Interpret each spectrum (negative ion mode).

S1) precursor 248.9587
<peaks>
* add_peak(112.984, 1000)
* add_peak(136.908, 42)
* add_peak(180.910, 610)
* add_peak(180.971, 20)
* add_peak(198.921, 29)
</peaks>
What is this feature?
Reads as inorganic or metal-containing ion. This scan alone may not settle the call. Estimated probability 0.78. The spectrum may be mixed. RT 262 s. Collision energy 25.

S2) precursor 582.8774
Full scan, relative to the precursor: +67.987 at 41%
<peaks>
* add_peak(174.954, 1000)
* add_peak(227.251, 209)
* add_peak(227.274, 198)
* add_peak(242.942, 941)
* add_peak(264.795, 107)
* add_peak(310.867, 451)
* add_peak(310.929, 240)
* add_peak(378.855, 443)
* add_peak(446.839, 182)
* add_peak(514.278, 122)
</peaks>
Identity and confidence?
Reads as inorganic or metal-containing ion. Estimated probability 0.80. RT 262 s. Collision energy 25.

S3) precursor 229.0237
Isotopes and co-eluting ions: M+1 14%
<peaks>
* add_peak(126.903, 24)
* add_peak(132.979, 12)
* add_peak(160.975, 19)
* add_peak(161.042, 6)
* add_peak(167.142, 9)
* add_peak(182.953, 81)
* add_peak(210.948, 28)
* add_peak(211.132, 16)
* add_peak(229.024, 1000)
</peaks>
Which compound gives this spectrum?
Reads as inorganic or metal-containing ion. Estimated probability 0.80. RT 262 s. Collision energy 25.

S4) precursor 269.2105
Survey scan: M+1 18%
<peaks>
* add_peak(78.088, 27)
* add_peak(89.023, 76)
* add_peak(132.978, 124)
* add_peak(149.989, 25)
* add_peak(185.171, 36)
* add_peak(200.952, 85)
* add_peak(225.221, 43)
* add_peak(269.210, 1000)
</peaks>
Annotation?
Tentative composition C16H29O3-. This scan alone may not settle the call. RT 261 s. Collision energy 25.

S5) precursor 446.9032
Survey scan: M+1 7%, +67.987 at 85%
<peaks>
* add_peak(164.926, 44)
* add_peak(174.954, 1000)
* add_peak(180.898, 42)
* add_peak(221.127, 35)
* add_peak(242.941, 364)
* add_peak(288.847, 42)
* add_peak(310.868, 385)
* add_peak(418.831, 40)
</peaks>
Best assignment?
Reads as inorganic or metal-containing ion. Estimated probability 0.80. RT 261 s. Collision energy 25.

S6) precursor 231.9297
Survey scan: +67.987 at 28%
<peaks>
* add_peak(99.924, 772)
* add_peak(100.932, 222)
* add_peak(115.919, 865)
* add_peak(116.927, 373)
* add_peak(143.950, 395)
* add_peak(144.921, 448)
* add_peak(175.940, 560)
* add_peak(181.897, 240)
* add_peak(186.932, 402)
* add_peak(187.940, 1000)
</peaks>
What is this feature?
Reads as inorganic or metal-containing ion. Estimated probability 0.80. RT 263 s. Collision energy 25.

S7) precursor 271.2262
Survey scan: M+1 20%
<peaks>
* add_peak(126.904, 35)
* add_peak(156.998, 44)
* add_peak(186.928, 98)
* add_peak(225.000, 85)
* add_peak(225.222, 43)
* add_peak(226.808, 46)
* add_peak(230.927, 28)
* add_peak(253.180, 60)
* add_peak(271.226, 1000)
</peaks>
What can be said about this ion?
Tentative composition C16H31O3-. RT 259 s. Collision energy 25.

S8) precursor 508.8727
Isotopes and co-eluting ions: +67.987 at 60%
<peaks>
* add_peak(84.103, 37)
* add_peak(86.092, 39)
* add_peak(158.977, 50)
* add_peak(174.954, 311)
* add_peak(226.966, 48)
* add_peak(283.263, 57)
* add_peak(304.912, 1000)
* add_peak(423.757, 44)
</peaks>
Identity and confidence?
Reads as inorganic or metal-containing ion. Estimated probability 0.80. RT 261 s. Collision energy 25.

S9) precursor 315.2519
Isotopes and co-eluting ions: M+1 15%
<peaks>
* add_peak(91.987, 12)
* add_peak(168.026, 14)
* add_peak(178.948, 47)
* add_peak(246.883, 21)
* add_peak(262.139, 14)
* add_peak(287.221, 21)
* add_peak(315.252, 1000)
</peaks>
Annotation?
The ion is C18H35O4-. This scan alone may not settle the call. RT 264 s. Collision energy 25.

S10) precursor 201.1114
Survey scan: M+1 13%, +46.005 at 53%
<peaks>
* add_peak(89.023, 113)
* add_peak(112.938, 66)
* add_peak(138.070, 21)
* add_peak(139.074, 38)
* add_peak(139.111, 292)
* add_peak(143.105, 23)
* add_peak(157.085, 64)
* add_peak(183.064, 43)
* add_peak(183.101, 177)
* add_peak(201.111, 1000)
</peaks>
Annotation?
Tentative composition C10H17O4-. Estimated probability 0.69. RT 257 s. Collision energy 25.
Fragment ions: 201.111 C10H17O4- precursor; 183.101 C10H15O3- loss of H2O; 157.085 C8H13O3- loss of C2H4O; 139.111 C9H15O- loss of CH2O3; 89.023 C3H5O3-

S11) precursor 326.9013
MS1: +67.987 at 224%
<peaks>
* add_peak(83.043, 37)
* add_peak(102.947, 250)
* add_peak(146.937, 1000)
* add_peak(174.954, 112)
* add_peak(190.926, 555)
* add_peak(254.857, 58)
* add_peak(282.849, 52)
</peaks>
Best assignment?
Reads as inorganic or metal-containing ion. Estimated probability 0.80. RT 258 s. Collision energy 25.

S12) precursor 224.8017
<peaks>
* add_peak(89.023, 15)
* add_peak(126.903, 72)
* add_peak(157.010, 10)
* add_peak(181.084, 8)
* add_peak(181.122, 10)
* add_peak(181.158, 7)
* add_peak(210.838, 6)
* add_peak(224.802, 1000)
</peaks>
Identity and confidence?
Reads as inorganic or metal-containing ion. This scan alone may not settle the call. Estimated probability 0.78. RT 258 s. Collision energy 25.

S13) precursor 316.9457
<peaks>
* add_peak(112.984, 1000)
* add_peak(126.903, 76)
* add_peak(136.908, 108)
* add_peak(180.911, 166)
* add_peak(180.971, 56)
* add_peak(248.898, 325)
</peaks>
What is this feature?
Reads as inorganic or metal-containing ion. Estimated probability 0.80. The spectrum may be mixed. RT 263 s. Collision energy 25.

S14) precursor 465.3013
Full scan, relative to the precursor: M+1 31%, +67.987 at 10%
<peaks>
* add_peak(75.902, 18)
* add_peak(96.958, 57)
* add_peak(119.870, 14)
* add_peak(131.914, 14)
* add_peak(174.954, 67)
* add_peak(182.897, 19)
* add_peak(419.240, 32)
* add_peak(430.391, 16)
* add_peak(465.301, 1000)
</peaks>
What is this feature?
Tentative composition C27H45O4S-. RT 263 s. Collision energy 25.

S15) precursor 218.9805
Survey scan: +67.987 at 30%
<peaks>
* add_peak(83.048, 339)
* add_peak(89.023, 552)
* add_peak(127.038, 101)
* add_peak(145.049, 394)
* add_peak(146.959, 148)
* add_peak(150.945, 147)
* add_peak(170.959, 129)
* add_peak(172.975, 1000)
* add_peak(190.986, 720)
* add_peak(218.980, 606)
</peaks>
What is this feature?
Reads as inorganic or metal-containing ion. Estimated probability 0.80. RT 257 s. Collision energy 25.

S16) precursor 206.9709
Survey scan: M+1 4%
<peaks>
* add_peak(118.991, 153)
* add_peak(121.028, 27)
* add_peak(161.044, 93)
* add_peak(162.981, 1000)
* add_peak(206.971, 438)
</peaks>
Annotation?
Reads as inorganic or metal-containing ion. This scan alone may not settle the call. Estimated probability 0.78. RT 258 s. Collision energy 25.

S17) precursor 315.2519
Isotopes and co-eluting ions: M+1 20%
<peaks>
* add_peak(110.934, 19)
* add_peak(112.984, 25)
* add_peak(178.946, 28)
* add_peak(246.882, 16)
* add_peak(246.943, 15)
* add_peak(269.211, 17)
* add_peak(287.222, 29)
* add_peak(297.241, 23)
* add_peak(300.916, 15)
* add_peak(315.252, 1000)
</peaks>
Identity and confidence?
The ion is C18H35O4-. This scan alone may not settle the call. RT 257 s. Collision energy 25.

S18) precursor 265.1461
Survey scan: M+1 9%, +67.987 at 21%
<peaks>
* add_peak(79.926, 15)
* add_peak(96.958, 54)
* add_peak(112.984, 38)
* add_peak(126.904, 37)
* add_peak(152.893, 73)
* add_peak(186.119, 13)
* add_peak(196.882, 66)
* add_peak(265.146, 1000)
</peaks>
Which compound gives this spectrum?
Reads as inorganic or metal-containing ion. Estimated probability 0.80. RT 263 s. Collision energy 25.

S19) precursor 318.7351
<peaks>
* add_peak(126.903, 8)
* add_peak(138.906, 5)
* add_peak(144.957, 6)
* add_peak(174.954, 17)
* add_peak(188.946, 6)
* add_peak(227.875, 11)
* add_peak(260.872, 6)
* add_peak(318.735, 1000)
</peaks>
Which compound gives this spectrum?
Reads as inorganic or metal-containing ion. Estimated probability 0.80. RT 261 s. Collision energy 25.

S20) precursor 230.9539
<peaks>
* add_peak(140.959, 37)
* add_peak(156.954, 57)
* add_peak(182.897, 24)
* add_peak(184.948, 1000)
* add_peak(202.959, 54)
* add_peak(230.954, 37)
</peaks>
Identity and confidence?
Reads as inorganic or metal-containing ion. Estimated probability 0.80. RT 263 s. Collision energy 25.

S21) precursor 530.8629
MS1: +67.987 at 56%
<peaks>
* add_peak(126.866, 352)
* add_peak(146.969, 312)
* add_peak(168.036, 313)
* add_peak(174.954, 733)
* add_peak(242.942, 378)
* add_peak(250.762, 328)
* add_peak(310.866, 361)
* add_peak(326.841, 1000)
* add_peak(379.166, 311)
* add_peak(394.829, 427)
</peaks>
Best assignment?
Reads as inorganic or metal-containing ion. Estimated probability 0.65. RT 262 s. Collision energy 25.

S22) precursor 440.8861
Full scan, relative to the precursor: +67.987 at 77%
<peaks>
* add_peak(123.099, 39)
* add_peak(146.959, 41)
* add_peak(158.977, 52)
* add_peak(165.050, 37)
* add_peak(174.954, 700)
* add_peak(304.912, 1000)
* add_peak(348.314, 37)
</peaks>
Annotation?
Reads as inorganic or metal-containing ion. This scan alone may not settle the call. Estimated probability 0.78. RT 262 s. Collision energy 25.

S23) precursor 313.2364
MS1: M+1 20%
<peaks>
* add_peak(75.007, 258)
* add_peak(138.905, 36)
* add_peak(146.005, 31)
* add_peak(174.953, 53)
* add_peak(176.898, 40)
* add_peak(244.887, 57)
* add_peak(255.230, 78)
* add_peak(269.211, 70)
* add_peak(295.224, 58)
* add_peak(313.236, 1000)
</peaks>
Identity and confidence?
Tentative composition C18H33O4-. RT 261 s. Collision energy 25.

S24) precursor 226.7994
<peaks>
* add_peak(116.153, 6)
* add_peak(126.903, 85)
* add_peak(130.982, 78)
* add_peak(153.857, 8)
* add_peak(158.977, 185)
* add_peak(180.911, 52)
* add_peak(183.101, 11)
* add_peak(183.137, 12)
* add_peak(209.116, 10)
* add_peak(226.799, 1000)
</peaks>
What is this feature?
Reads as inorganic or metal-containing ion. Estimated probability 0.80. RT 258 s. Collision energy 25.

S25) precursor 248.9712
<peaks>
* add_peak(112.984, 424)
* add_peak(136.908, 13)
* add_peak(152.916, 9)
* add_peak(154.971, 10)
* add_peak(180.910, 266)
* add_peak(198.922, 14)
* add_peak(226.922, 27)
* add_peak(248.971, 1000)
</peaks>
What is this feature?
Reads as inorganic or metal-containing ion. This scan alone may not settle the call. Estimated probability 0.78. The spectrum may be mixed. RT 260 s. Collision energy 25.

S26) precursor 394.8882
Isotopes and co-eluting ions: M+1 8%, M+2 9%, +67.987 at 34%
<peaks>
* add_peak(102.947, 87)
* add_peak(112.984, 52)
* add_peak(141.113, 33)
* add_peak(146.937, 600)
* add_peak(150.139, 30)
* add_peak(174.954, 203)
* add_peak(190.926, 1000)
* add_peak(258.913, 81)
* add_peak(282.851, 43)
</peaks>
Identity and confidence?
Reads as inorganic or metal-containing ion. Estimated probability 0.80. RT 258 s. Collision energy 25.

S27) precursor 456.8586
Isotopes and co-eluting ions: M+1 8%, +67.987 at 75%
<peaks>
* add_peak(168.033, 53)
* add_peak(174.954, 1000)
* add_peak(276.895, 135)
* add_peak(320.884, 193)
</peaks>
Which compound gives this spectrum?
Reads as inorganic or metal-containing ion. Estimated probability 0.80. RT 258 s. Collision energy 25.

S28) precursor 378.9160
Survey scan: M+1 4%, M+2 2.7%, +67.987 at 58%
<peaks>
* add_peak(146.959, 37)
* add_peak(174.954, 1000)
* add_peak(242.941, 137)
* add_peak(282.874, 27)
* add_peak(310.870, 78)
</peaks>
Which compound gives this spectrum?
Reads as inorganic or metal-containing ion. Estimated probability 0.80. RT 259 s. Collision energy 25.

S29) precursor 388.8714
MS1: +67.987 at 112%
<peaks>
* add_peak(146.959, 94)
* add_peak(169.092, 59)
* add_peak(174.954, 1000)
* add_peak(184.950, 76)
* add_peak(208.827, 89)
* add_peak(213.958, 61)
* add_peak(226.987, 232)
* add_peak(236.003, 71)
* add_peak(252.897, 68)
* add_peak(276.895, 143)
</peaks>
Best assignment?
Reads as inorganic or metal-containing ion. Estimated probability 0.80. RT 261 s. Collision energy 25.

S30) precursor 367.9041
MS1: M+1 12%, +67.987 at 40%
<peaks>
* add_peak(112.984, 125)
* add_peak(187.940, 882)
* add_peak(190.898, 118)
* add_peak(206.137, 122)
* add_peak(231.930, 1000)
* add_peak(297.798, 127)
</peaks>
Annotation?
Reads as inorganic or metal-containing ion. Estimated probability 0.80. RT 259 s. Collision energy 25.

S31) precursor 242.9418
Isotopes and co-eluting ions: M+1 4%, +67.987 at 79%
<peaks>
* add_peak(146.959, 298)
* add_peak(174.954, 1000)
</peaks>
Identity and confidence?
Reads as inorganic or metal-containing ion. This scan alone may not settle the call. Estimated probability 0.78. RT 261 s. Collision energy 25.

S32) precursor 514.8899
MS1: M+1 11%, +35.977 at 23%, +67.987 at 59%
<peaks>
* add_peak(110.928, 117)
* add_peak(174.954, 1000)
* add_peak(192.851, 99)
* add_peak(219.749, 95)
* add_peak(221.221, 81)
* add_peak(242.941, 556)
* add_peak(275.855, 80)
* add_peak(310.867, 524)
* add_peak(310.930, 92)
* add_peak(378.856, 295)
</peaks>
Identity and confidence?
Reads as inorganic or metal-containing ion. Estimated probability 0.80. RT 260 s. Collision energy 25.

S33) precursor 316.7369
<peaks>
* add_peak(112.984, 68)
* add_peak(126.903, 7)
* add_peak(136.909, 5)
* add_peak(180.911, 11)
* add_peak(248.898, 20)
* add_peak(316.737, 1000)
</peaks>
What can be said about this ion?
Reads as inorganic or metal-containing ion. Estimated probability 0.80. RT 259 s. Collision energy 25.

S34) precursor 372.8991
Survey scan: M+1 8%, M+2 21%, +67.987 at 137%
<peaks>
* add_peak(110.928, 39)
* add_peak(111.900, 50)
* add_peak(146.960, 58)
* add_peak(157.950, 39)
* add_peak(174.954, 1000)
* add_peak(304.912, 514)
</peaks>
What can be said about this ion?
Reads as inorganic or metal-containing ion. Estimated probability 0.80. RT 263 s. Collision energy 25.

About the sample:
Organism or sample type: Mus musculus
Mass spectrometer: Thermo Q Exactive Plus Orbitrap
Sample: time: 16 weeks; genotype: LBP overexpression knock-in (LBP KI/KI); method: negative mode, reversed phase C18; treatment: high-fat diet; material: liver; chromatography: Reversed phase; ACQUITY UPLC CSH C18 (100 x 2.1mm,1.7um)
Project: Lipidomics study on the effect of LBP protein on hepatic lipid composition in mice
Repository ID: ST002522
